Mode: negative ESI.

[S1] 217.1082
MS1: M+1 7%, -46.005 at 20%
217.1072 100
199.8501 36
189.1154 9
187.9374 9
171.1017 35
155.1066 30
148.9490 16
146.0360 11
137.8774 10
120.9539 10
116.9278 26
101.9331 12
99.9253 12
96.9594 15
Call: Ion formula C10H17O5-; adduct and structure open. A better scan would help confirm this. Elutes at 8.3 min. Energy setting: 35.

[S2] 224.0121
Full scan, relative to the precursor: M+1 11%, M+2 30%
180.0211 100 C9H7ClNO- (loss of CO2)
177.9023 71
161.9074 39
144.0446 45 C9H6NO- (loss of CHClO2)
138.0190 23 C6H4NO3- (loss of C4H3Cl)
124.0396 58 C6H6NO2- (loss of C4HClO)
Call: Best ion formula, uncertain: C10H7ClNO3-. Elutes at 8.4 min. Energy setting: 35.

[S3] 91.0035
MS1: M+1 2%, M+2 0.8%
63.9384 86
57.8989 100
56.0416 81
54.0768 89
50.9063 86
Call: Reads as inorganic or metal-containing ion. Elutes at 8.5 min. Energy setting: 35.

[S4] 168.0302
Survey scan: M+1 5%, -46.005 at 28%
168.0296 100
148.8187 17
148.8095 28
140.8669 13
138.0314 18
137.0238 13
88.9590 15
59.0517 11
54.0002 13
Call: Best ion formula, uncertain: C7H6NO4-. A better scan would help confirm this. Elutes at 8.5 min. Energy setting: 35.

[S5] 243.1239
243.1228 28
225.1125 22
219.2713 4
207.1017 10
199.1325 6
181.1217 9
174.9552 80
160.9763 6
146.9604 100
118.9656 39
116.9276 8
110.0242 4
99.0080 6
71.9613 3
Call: Best ion formula, uncertain: C12H19O5-. This spectrum alone may not be enough to confirm it. Much of the strong signal is not assigned to this ion. The spectrum may be mixed. Elutes at 8.5 min. Energy setting: 35.

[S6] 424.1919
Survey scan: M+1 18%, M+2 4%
259.1805 19 C16H23N2O-
134.0966 7 C9H12N-
120.0118 100 C3H6NO2S-
Call: Ion C20H30N3O5S-, likely [M-H]- of C20H31N3O5S; structure open. Elutes at 8.6 min. Energy setting: 35.

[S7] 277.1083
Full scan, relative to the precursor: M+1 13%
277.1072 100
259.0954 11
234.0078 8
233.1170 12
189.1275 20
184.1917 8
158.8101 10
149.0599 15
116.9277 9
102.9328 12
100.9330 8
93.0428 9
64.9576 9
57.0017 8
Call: Best ion formula, uncertain: C15H17O5-. Elutes at 8.8 min. Energy setting: 35.

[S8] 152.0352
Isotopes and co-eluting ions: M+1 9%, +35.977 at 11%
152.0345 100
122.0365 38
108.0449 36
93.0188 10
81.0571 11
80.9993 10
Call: Ion C7H6NO3-, likely [M-H]- of C7H7NO3; structure open. Elutes at 8.8 min. Energy setting: 35.

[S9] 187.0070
187.0061 37 precursor
141.1279 21
125.0966 13
118.9261 5
113.0964 5
107.0497 100 C7H7O- (loss of SO3)
99.0809 4
97.0653 4
79.9569 19
Call: Ion C7H7O4S-, likely [M-H]- of C7H8O4S; structure open. A better scan would help confirm this. The spectrum may be mixed. Elutes at 9.1 min. Energy setting: 35.
Chance of each structure for C7H8O4S [M-H]-: p-Cresol sulfate, Cc1ccc(OS(=O)(=O)O)cc1: 25% | (3-methylphenyl) hydrogen sulfate, Cc1cccc(OS(=O)(=O)O)c1: 8% | o-cresol sulfate, Cc1ccccc1OS(=O)(=O)O: 6% | other: 61%

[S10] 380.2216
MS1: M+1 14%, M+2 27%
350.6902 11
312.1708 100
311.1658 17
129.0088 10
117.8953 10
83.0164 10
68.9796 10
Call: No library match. Formula candidates: C18H35ClNO5- 0.26. Elutes at 9.4 min. Energy setting: 35.

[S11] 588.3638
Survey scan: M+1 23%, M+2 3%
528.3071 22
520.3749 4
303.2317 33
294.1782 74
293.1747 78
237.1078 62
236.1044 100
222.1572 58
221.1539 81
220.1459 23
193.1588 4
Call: Best ion formula, uncertain: C34H51O8-. The selected precursor is its M+1 isotope peak. Elutes at 9.6 min. Energy setting: 35.

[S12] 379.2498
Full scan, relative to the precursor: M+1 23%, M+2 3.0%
379.2472 8 precursor
361.2367 14 C22H33O4- (loss of H2O)
343.2265 54 C22H31O3- (loss of 2 H2O)
333.2067 6 C20H29O4- (loss of C2H6O)
311.1674 100
299.2372 15 C21H31O- (loss of CH4O4)
261.1485 18 C16H21O3-
235.1330 30 C14H19O3-
217.1588 5 C15H21O-
183.0114 9
174.9552 4
96.9596 4
Call: Ion C22H35O5-, likely [M-H]- of C22H36O5; structure open. Elutes at 9.7 min. Energy setting: 35.
Chance of each structure for C22H36O5 [M-H]-: 1a,1b-dihomo-PGE2 (LMFA03010155), CCCCCC(O)C=CC1C(O)CC(=O)C1CC=CCCCCCC(=O)O: 8% | Dihomo-PGI2, CCCCCC(O)C=CC1C(O)CC2OC(=CCCCCCC(=O)O)CC21: 5% | other: 87%

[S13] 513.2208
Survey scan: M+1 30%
513.2172 71 precursor
435.2484 3
413.1655 17
394.1808 3
294.1289 19 C19H17FNO-
278.1339 100 C19H17FN-
277.1797 3
251.0744 6
134.0240 38 C7H4NO2-
Call: [M-H]- of C31H31FN2O4; a weak lead is CC(C)c1c(C(=O)Nc2ccccc2)c(-c2ccccc2)c(-c2ccc(F)cc2)n1CCC(O)CC(=O)O or something close to it. Elutes at 9.8 min. Energy setting: 35.

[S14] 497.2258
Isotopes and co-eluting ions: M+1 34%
497.2233 37 precursor
397.1710 73 C26H22FN2O-
278.1342 100 C19H17FN-
Call: Ion C31H30FN2O3-, likely [M-H]- of C31H31FN2O3; structure open. Likely class: Pyrroles. Elutes at 9.9 min. Energy setting: 35.
Chance of each structure for C31H31FN2O3 [M-H]-: CCOC(=O)CCn1c(-c2ccc(F)cc2)c(-c2ccccc2)c(C(=O)Nc2ccccc2)c1C(C)C: 13% | CC(C)c1c(C(=O)Nc2ccccc2)c(-c2ccccc2)c(-c2ccc(F)cc2)n1CCCCC(=O)O: 5% | other: 82%

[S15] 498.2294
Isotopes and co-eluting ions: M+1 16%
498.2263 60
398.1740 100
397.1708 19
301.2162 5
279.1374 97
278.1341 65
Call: Ion C31H30FN2O3-, likely [M-H]- of C31H31FN2O3; structure open. The selected precursor is its M+1 isotope peak. Elutes at 9.9 min. Energy setting: 35.

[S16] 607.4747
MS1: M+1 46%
303.2318 100 C20H31O2-
259.2422 8 C19H31-
173.4707 4
Call: Ion formula C40H63O4-; adduct and structure open. Elutes at 10.0 min. Energy setting: 35.

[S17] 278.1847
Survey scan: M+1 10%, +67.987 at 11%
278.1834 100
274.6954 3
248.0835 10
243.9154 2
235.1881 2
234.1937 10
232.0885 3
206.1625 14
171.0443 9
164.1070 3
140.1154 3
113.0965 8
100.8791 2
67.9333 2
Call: Ion formula C17H25O3-; adduct and structure open. The selected precursor is its M+1 isotope peak. Elutes at 10.1 min. Energy setting: 35.

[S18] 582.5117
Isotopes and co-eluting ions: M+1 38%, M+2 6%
536.5027 100 C34H66NO3- (loss of CH2O2)
506.4920 6 C33H64NO2- (loss of C2H4O3)
504.4767 3
296.2583 5 C18H34NO2-
280.2634 32 C18H34NO-
263.2370 7 C18H31O-
255.2321 4 C16H31O2-
254.2479 7 C16H32NO-
237.2214 17 C16H29O-
Call: Likely the lipid Cer 34:1;O2 (C34H67NO3, [M+HCOO]-). Elutes at 10.3 min. Energy setting: 35.

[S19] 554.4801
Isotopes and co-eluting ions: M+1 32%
508.4715 100 C32H62NO3- (loss of CH2O2)
478.4617 6 C31H60NO2- (loss of C2H4O3)
476.4440 4
296.2586 3
280.2635 15 C18H34NO-
279.2314 3
269.2477 3
254.2483 4 C16H32NO-
252.2325 15 C16H30NO-
237.2214 11 C16H29O-
235.2054 4
209.1901 9 C14H25O-
Call: Tentatively the lipid Cer 32:1;O2 (C32H63NO3, [M+HCOO]-). Elutes at 10.3 min. Energy setting: 35.

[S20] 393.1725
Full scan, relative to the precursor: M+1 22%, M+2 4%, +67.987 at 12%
325.1830 100 C18H29O3S- (loss of CHNaO2)
183.0113 9 C8H7O3S-
Call: [M-H+HCOONa]- of C18H30O3S; a weak lead is 4-dodecan-6-ylbenzenesulfonic acid, CCCCCCC(CCCCC)c1ccc(S(=O)(=O)O)cc1 or something close to it. This ion alone may not settle the call. Elutes at 10.4 min. Energy setting: 35.

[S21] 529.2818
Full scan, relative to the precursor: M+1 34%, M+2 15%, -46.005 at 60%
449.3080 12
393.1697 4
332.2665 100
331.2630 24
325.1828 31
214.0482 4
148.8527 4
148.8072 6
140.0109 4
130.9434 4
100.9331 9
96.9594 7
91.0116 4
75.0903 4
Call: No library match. No confident formula. Elutes at 10.4 min. Energy setting: 35.

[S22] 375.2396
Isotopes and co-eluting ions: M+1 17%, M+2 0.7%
375.2372 100 precursor
357.2266 3 C19H33O6- (loss of H2O)
329.2474 34
285.2576 13
239.2370 9 C16H31O-
231.2106 3 C17H27-
157.0133 2 C6H5O5-
113.0238 12 C5H5O3-
99.0081 2 C4H3O3-
95.0133 4 C5H3O2-
85.0290 23 C4H5O2-
78.9584 3
75.0082 29 C2H3O3-
71.0132 2 C3H3O2-
Call: Ion C19H35O7-, likely [M-H]- of C19H36O7; structure open. Elutes at 10.8 min. Energy setting: 35.

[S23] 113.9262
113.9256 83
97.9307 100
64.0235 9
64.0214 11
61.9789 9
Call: Reads as inorganic or metal-containing ion. Elutes at 11.0 min. Energy setting: 35.

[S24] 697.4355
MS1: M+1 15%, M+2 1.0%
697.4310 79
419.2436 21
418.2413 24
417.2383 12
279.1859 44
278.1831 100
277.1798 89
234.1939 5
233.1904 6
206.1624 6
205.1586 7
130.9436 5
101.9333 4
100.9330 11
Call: Best ion formula, uncertain: C40H59N2O8-. The selected precursor is its M+2 isotope peak. Elutes at 11.3 min. Energy setting: 35.

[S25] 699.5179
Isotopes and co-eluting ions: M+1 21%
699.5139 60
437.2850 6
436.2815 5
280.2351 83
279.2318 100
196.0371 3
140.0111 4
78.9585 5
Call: Likely the lipid PE O-34:3 (C39H74NO7P, [M-H]-). The selected precursor is its M+1 isotope peak. Elutes at 11.5 min. Energy setting: 35.

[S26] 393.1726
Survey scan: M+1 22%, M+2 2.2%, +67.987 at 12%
325.1828 100 C18H29O3S- (loss of CHNaO2)
183.0112 9 C8H7O3S-
Call: Ion C19H30NaO5S-, likely [M-H+HCOONa]- of C18H30O3S; structure open. This ion alone may not settle the call. Elutes at 11.8 min. Energy setting: 35.

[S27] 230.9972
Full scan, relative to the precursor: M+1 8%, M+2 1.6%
230.9958 9 precursor
200.8579 9
184.9494 4
151.0393 100 C8H7O3- (loss of SO3)
136.0159 15 C7H4O3-•
116.9277 5
99.9253 18
94.9245 3
92.0262 20 C6H4O-•
Call: Ion C8H7O6S-, likely [M-H]- of C8H8O6S; structure open. A better scan would help confirm this. Elutes at 12.0 min. Energy setting: 35.
Chance of each structure for C8H8O6S [M-H]-: methyl-4-hydroxybenzoate O-sulfate, COC(=O)c1ccc(OS(=O)(=O)O)cc1: 25% | Vanillin-4-sulfate, COc1cc(C=O)ccc1OS(=O)(=O)O: 4% | COC(=O)c1cccc(OS(=O)(=O)O)c1 (in silico): 3% | other: 68%

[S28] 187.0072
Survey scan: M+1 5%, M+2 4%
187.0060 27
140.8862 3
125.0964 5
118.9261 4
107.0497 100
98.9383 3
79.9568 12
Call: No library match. Formula candidates: C7H7O4S- 0.90. The first would be C7H8O4S as [M-H]-. Losses from the precursor: SO3 to 107.0497. Elutes at 12.0 min. Energy setting: 35.

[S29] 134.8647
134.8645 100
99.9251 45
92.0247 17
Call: Reads as inorganic or metal-containing ion. A better scan would help confirm this. The spectrum may be mixed. Elutes at 13.2 min. Energy setting: 35.

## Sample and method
Species: Homo sapiens
Instrument: Thermo Fusion Tribrid Orbitrap
Sample: treatment: after FMT-AID; material: colon biopsy; clinical group: ulcerative colitis; chromatography: Reversed phase; ACQUITY UPLC CSH C18 (100 x 1 mm, 1.7 um); sample source: Biopsy
Dataset: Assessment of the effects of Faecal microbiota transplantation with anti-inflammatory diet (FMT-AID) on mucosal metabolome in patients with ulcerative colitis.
